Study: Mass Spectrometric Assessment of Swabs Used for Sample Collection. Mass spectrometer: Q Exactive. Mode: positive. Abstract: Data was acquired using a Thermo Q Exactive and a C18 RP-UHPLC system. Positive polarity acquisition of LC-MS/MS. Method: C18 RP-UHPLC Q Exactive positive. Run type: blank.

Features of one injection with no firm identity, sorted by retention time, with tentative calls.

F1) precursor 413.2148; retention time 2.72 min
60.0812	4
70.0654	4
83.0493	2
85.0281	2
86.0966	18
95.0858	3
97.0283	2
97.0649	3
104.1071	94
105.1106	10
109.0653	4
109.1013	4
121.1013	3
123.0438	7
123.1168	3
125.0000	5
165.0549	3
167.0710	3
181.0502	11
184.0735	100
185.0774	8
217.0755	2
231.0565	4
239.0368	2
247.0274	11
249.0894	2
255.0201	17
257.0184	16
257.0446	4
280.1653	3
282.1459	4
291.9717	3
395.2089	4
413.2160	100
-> Low-mass fragments fit 104.1071 C5H14NO+, 86.0966 C5H12N+. No formula scored well. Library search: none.

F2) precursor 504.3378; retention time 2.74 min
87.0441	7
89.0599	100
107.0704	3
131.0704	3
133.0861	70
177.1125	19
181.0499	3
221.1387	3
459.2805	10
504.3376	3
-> Tentatively CCOCCOCCOCCOCCOCCOCCOCCOCCOCCOCCO (C22H46O11, [M+NH4]+). Confidence 0.64.
Ranked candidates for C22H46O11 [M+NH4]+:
  CCOCCOCCOCCOCCOCCOCCOCCOCCOCCOCCO, p=0.64
  OCCOCCOCCOCCOCCCCOCCOCCOCCOCCOCCO, p=0.03
  other, p=0.33

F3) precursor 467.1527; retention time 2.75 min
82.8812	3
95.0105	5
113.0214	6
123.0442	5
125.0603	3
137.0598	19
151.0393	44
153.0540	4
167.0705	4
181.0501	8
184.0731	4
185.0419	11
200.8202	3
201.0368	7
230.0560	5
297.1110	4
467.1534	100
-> Best ion formula, uncertain: C20H28NaO11+. This scan alone may not settle the call. Confidence 0.79.

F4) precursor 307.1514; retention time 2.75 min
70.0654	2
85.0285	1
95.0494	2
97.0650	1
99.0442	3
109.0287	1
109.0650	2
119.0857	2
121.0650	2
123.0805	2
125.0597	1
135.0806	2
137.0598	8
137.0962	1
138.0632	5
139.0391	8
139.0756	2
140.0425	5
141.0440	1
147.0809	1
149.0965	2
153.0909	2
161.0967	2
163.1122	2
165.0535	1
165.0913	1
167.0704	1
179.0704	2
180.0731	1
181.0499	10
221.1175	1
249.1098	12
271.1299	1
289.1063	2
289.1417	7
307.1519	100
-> Mass differences fit H2O to 289.1417. Low-mass fragments fit 149.0965 C10H13O+, 139.0391 C7H7O3+, 121.0650 C8H9O+, 109.0650 C7H9O+, 99.0442 C5H7O2+. No formula scored well. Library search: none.

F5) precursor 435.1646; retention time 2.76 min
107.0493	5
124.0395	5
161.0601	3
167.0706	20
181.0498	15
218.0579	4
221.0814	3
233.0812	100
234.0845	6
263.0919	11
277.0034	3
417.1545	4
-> Tentatively Ciwujiatone, COc1cc(C(=O)C2COC(c3cc(OC)c(O)c(OC)c3)C2CO)cc(OC)c1O (C22H26O9, [M+H]+). Likely class: Furanoid lignans. Confidence 0.66.
Ranked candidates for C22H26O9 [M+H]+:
  Ciwujiatone, COc1cc(C(=O)C2COC(c3cc(OC)c(O)c(OC)c3)C2CO)cc(OC)c1O, p=0.66
  other, p=0.34

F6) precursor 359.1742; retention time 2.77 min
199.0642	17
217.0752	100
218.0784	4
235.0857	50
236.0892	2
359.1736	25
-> Likely metal adduct ion. Confidence 0.77.

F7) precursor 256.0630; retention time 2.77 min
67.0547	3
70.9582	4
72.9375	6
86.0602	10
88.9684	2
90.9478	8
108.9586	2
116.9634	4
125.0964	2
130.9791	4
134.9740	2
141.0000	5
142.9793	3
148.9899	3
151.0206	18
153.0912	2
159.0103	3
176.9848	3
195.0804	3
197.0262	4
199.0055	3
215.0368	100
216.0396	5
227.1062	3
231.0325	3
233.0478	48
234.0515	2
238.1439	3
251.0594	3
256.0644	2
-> Reads as iron adduct ion (FeC10H18NO3+). Confidence 0.79.

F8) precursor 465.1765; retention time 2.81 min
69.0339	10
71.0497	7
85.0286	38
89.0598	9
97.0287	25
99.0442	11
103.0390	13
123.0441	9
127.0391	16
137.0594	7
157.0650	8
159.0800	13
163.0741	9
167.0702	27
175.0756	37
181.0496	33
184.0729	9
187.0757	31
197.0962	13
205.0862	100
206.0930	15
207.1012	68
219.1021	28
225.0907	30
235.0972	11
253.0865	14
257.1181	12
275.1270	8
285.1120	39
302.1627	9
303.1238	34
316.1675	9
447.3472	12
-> Mass differences fit C6H10O5 to 303.1238. Best ion formula, uncertain: C23H29O10+. Confidence 0.74.
